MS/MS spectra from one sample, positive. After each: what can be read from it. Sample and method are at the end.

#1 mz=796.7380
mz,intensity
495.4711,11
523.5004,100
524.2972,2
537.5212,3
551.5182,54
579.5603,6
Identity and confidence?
Best ion formula, uncertain: C49H98NO6+. A better scan would help confirm this. RT 1661 s.

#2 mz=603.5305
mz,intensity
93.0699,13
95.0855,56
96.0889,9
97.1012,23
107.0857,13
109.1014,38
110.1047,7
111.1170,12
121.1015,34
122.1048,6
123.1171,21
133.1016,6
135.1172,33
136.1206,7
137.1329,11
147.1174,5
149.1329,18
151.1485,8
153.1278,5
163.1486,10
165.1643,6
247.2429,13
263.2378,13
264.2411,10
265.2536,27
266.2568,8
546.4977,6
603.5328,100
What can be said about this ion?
Candidate ion formulas, none certain: C34H71N2O6+ 0.72. If C34H71N2O6+: main product ions: 265.2536 C18H33O+, 263.2378 C18H31O+, 247.2429 C18H31+, 165.1643 C12H21+, 163.1486 C12H19+, 153.1278 C10H17O+, 151.1485 C11H19+, 149.1329 C11H17+, 147.1174 C11H15+, 137.1329 C10H17+, 135.1172 C10H15+, 133.1016 C10H13+, 123.1171 C9H15+, 121.1015 C9H13+, 111.1170 C8H15+, 109.1014 C8H13+, 107.0857 C8H11+, 97.1012 C7H13+, 95.0855 C7H11+, 93.0699 C7H9+. RT 1667 s.

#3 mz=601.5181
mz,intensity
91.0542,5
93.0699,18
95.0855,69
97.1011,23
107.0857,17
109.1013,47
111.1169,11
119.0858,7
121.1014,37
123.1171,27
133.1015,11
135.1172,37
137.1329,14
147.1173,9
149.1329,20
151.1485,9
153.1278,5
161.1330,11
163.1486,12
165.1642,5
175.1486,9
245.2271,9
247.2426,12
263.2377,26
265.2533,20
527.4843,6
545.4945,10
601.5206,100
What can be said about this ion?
C39H69O4+; most likely C39H70O5 as [M+H-H2O]+. No structure assigned. (p = 0.85). RT 1665 s.
Peak assignments: 91.0542: C7H7+ | 93.0699: C7H9+ | 95.0855: C7H11+ | 97.1011: C7H13+ | 107.0857: C8H11+ | 109.1013: C8H13+ | 111.1169: C8H15+ | 119.0858: C9H11+ | 121.1014: C9H13+ | 123.1171: C9H15+ | 133.1015: C10H13+ | 135.1172: C10H15+ | 137.1329: C10H17+ | 147.1173: C11H15+ | 149.1329: C11H17+ | 151.1485: C11H19+ | 153.1278: C10H17O+ | 161.1330: C12H17+ | 163.1486: C12H19+ | 165.1642: C12H21+ | 175.1486: C13H19+ | 245.2271: C18H29+ | 247.2426: C18H31+ | 263.2377: C18H31O+ | 265.2533: C18H33O+ | 527.4843: C36H63O2+ loss of C3H6O2 | 545.4945: C36H65O3+ loss of C3H4O | 601.5206: precursor

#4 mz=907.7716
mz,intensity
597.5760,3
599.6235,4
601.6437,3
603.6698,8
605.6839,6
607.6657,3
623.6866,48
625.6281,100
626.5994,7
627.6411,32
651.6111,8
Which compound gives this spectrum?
C57H104NaO6+; most likely C57H104O6 as [M+Na]+. No structure assigned. Class: Glycerolipids. A better scan would help confirm this. (p = 0.91). RT 1697 s.
Peak assignments: 627.6411: C42H84NaO+ | 651.6111: C45H79O2+

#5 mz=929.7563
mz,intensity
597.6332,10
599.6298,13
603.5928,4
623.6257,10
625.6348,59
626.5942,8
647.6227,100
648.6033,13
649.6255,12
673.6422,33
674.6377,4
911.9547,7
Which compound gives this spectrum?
Best ion formula, uncertain: C59H102NaO6+. A better scan would help confirm this. RT 1656 s.

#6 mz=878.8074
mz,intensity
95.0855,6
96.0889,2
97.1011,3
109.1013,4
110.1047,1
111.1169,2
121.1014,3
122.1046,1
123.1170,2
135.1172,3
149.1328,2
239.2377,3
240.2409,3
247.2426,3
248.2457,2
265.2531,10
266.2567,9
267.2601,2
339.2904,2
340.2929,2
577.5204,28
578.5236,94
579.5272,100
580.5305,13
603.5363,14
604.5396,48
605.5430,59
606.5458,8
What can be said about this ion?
Composition C55H106NO6+; not identified further. The selected precursor is its M+2 isotope peak. RT 1689 s.

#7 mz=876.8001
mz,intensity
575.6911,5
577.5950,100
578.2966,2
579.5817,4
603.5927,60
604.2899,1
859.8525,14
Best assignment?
Best ion formula, uncertain: C55H106NO6+. RT 1695 s.
Peak assignments: 577.5950: C39H77O2+

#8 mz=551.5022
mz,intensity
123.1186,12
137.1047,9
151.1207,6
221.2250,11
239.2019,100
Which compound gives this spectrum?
Best ion formula, uncertain: C35H67O4+. A better scan would help confirm this. (p = 0.83). RT 1696 s.
Peak assignments: 239.2019: C15H27O2+

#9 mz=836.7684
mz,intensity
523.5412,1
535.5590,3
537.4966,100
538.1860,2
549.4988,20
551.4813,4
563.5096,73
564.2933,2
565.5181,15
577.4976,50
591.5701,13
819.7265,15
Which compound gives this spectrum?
Composition C52H102NO6+; not identified further. RT 1671 s.

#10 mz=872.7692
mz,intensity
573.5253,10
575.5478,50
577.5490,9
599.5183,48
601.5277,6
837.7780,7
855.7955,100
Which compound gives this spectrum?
Composition C55H102NO6+; not identified further. A better scan would help confirm this. Much of the strong signal is not assigned to this ion. RT 1642 s.

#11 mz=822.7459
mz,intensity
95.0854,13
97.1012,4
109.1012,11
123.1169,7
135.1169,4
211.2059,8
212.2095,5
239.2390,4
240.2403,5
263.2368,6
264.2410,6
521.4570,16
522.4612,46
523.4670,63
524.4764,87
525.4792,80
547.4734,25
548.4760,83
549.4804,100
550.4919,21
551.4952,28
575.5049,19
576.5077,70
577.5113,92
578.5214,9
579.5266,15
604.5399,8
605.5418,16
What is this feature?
Best ion formula, uncertain: C51H98NO6+. The selected precursor is its M+2 isotope peak. RT 1634 s.

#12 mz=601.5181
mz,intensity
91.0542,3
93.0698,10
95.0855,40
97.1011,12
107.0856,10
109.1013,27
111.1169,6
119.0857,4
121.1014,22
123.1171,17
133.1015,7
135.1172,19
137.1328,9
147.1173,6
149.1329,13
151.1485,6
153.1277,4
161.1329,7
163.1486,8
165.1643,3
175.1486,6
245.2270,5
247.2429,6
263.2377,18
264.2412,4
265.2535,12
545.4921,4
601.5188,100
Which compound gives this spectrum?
C39H69O4+; most likely C39H70O5 as [M+H-H2O]+. No structure assigned. (p = 0.84). RT 1641 s.
Peak assignments: 91.0542: C7H7+ | 93.0698: C7H9+ | 95.0855: C7H11+ | 97.1011: C7H13+ | 107.0856: C8H11+ | 109.1013: C8H13+ | 111.1169: C8H15+ | 119.0857: C9H11+ | 121.1014: C9H13+ | 123.1171: C9H15+ | 133.1015: C10H13+ | 135.1172: C10H15+ | 137.1328: C10H17+ | 147.1173: C11H15+ | 149.1329: C11H17+ | 151.1485: C11H19+ | 153.1277: C10H17O+ | 161.1329: C12H17+ | 163.1486: C12H19+ | 165.1643: C12H21+ | 175.1486: C13H19+ | 245.2270: C18H29+ | 247.2429: C18H31+ | 263.2377: C18H31O+ | 265.2535: C18H33O+ | 545.4921: C36H65O3+ loss of C3H4O | 601.5188: precursor

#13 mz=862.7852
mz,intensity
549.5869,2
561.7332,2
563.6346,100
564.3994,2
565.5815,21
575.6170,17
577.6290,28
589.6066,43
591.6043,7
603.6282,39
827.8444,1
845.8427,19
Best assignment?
Best ion formula, uncertain: C54H104NO6+. A better scan would help confirm this. (p = 0.74). RT 1675 s.
Peak assignments: 577.6290: C40H81O+

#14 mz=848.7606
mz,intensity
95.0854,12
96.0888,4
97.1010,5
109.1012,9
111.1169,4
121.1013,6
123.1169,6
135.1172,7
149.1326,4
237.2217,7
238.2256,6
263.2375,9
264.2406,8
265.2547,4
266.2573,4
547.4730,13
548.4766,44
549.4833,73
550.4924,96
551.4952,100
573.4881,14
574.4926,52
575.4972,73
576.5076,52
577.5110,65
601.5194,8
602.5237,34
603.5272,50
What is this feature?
Composition C53H100NO6+; not identified further. The selected precursor is its M+2 isotope peak. RT 1634 s.

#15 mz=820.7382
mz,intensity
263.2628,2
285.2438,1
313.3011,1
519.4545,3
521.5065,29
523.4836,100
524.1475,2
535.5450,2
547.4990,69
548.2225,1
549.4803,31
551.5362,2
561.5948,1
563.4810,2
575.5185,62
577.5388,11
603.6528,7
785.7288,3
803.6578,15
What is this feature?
Best ion formula, uncertain: C51H98NO6+. RT 1638 s.

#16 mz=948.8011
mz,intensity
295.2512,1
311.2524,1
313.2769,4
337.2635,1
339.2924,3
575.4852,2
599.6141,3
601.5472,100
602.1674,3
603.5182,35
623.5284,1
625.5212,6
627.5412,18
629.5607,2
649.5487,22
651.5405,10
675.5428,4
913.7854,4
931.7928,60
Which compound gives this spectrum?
Best ion formula, uncertain: C61H106NO6+. RT 1643 s.

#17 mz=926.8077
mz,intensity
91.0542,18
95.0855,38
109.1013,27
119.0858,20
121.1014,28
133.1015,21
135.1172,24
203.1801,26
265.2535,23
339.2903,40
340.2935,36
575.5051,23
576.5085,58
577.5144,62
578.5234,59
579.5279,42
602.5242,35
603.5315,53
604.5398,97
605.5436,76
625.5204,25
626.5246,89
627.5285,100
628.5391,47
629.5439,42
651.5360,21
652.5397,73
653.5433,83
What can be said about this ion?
Composition C59H106NO6+; not identified further. The selected precursor is its M+2 isotope peak. RT 1654 s.

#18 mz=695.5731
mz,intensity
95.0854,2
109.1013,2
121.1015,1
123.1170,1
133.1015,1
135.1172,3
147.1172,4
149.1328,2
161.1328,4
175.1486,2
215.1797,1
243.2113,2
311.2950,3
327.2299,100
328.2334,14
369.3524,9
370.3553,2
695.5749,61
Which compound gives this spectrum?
Likely the lipid CE 20:4 (C47H76O2, [M+Na]+). (p = 0.80). RT 1698 s.
Peak assignments: 161.1328: C12H17+ | 327.2299: C20H32NaO2+ | 369.3524: C27H45+ | 695.5749: precursor

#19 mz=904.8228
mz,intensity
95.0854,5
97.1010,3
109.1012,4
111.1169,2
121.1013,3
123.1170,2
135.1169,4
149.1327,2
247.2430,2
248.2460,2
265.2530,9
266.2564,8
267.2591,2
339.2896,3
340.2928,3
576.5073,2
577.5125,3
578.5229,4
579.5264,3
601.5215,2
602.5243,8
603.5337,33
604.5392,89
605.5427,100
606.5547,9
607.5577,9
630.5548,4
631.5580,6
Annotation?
Composition C57H108NO6+; not identified further. The selected precursor is its M+2 isotope peak. RT 1693 s.

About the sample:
Source: Homo sapiens
Acquired on: LTQ Velos ETD
Method: LC-MS/MS lipidomics positive mode
Clinical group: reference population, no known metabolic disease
Material: blood plasma
Project: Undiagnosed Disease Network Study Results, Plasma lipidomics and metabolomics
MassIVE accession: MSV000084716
